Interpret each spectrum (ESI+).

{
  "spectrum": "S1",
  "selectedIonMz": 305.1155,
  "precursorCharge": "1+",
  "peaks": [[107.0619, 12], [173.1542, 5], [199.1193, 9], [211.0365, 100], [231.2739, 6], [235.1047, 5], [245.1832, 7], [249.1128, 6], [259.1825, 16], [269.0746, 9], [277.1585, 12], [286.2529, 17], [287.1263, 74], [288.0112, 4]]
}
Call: Tentative composition C20H17O3+. This scan alone may not settle the call. Some main peaks are unassigned, so the spectrum may be mixed. Elutes at 9.2 min.

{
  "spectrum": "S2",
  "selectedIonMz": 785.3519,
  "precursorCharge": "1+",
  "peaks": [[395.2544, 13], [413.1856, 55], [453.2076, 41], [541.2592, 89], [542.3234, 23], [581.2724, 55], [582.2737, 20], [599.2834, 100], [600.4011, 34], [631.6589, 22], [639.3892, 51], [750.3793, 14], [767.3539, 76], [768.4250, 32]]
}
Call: C36H58NaO17+; most likely C36H58O17 as [M+Na]+. No structure assigned. This scan alone may not settle the call. Elutes at 9.1 min.
Assigned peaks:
- m/z 581.2724 C33H41O9+

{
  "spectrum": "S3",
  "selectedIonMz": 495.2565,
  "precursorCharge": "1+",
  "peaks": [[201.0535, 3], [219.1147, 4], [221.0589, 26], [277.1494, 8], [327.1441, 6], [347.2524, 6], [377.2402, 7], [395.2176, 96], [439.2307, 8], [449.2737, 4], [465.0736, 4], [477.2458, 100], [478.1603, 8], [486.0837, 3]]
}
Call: Mass differences fit H2O to 477.2458. Formula candidates: C27H35N4O5+, score 0.45. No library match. Elutes at 8.9 min.

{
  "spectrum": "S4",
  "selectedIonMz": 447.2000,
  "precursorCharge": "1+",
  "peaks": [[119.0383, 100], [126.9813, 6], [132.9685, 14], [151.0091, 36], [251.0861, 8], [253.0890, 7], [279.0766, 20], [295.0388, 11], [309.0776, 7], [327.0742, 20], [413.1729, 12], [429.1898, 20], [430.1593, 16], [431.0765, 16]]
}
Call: Ion formula C24H31O8+; adduct and structure open. This scan alone may not settle the call. Some main peaks are unassigned, so the spectrum may be mixed. Elutes at 8.8 min.

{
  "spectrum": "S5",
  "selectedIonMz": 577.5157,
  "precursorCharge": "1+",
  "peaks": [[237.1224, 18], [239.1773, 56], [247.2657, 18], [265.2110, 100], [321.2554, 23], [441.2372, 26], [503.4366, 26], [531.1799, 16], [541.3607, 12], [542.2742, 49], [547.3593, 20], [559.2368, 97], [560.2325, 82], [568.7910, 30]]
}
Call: Tentative composition C37H69O4+. Some main peaks are unassigned, so the spectrum may be mixed. Elutes at 9.5 min.

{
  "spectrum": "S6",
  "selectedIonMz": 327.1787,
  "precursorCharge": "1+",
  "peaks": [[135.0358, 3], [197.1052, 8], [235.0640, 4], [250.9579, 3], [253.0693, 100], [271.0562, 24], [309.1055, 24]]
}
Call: Tentative composition C17H27O6+. This scan alone may not settle the call. Some main peaks are unassigned, so the spectrum may be mixed. Elutes at 9.1 min.

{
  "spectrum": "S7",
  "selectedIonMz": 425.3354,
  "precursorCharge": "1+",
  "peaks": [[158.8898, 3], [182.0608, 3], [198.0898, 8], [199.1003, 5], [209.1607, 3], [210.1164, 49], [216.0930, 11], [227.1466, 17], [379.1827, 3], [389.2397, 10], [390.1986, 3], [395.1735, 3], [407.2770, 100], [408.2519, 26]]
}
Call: Tentative composition C24H45N2O4+. This scan alone may not settle the call. Some main peaks are unassigned, so the spectrum may be mixed. Elutes at 9.0 min.

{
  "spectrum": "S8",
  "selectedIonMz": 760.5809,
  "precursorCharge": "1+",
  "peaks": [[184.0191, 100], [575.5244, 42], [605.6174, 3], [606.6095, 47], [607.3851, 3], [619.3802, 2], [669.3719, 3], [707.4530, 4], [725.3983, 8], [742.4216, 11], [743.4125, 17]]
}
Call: Tentative composition C42H83NO8P+. Some main peaks are unassigned, so the spectrum may be mixed. Elutes at 9.4 min.

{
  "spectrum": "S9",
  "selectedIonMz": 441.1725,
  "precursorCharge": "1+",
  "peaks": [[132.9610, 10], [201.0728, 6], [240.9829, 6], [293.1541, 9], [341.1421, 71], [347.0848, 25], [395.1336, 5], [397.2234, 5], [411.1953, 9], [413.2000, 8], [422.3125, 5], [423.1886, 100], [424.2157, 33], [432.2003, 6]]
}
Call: Tentative composition C21H29O10+. This scan alone may not settle the call. Some main peaks are unassigned, so the spectrum may be mixed. Elutes at 8.9 min.

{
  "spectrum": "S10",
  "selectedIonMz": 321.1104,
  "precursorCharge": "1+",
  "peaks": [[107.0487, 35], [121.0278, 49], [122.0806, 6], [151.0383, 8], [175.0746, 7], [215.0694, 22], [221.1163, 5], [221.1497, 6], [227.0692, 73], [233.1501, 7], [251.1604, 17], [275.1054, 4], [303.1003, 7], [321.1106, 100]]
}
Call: C20H17O4+; most likely C20H16O4 as [M+H]+. No structure assigned. Elutes at 9.4 min.
Assigned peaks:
- m/z 107.0487 C7H7O+
- m/z 121.0278 C7H5O2+
- m/z 151.0383 C8H7O3+
- m/z 175.0746 C11H11O2+
- m/z 215.0694 C13H11O3+
- m/z 227.0692 C14H11O3+
- m/z 275.1054 C19H15O2+
- m/z 303.1003 C20H15O3+
- m/z 321.1106 C20H17O4+ (precursor)

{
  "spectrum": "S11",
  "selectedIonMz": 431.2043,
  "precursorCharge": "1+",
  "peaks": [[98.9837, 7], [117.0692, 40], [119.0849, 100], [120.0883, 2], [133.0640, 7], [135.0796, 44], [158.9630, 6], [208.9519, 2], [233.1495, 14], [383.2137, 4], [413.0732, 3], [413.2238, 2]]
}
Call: Tentative composition C24H31O7+. Elutes at 8.8 min.
Assigned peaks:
- m/z 117.0692 C9H9+
- m/z 119.0849 C9H11+
- m/z 133.0640 C9H9O+
- m/z 135.0796 C9H11O+

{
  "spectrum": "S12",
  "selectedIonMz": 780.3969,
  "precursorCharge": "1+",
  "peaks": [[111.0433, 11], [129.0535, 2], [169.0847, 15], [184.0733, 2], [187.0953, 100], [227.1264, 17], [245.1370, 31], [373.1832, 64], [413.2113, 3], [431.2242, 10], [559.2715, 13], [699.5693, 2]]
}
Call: C36H62NO17+; most likely C36H58O17 as [M+NH4]+. No structure assigned. Elutes at 9.0 min.
Assigned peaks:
- m/z 111.0433 C6H7O2+
- m/z 169.0847 C9H13O3+
- m/z 187.0953 C9H15O4+
- m/z 227.1264 C12H19O4+
- m/z 245.1370 C12H21O5+
- m/z 373.1832 C18H29O8+
- m/z 431.2242 C21H35O9+
- m/z 559.2715 C27H43O12+

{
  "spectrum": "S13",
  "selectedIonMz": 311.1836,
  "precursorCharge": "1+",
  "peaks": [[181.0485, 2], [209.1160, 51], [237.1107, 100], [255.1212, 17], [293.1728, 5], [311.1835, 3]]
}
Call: C17H27O5+; most likely C17H26O5 as [M+H]+. No structure assigned. Elutes at 9.5 min.
Assigned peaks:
- m/z 209.1160 C12H17O3+
- m/z 237.1107 C13H17O4+
- m/z 255.1212 C13H19O5+
- m/z 293.1728 C17H25O4+
- m/z 311.1835 C17H27O5+ (precursor)

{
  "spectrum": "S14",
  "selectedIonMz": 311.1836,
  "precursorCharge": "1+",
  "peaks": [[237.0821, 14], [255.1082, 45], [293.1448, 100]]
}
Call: Tentative composition C17H27O5+. This scan alone may not settle the call. Some main peaks are unassigned, so the spectrum may be mixed. Elutes at 9.5 min.

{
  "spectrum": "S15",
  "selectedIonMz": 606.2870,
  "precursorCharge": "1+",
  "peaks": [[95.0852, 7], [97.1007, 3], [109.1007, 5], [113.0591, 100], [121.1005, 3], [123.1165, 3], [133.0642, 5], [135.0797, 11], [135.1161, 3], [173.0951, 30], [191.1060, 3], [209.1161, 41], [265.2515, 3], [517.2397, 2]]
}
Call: C31H44NO11+; most likely C31H40O11 as [M+NH4]+. No structure assigned. Elutes at 9.1 min.
Assigned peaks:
- m/z 95.0852 C7H11+
- m/z 109.1007 C8H13+
- m/z 113.0591 C6H9O2+
- m/z 133.0642 C9H9O+
- m/z 135.0797 C9H11O+
- m/z 173.0951 C12H13O+
- m/z 209.1161 C12H17O3+

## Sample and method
Species: Homo sapiens
MS platform: LTQ Orbitrap Velos
Preparation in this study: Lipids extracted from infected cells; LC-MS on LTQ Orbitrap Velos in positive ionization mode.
Time: 12 h post-infection
Strain: 2B4
Treatment: icSARS-CoV infection
Method: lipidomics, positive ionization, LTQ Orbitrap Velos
Dose: MOI 5
Material: cells
Dataset: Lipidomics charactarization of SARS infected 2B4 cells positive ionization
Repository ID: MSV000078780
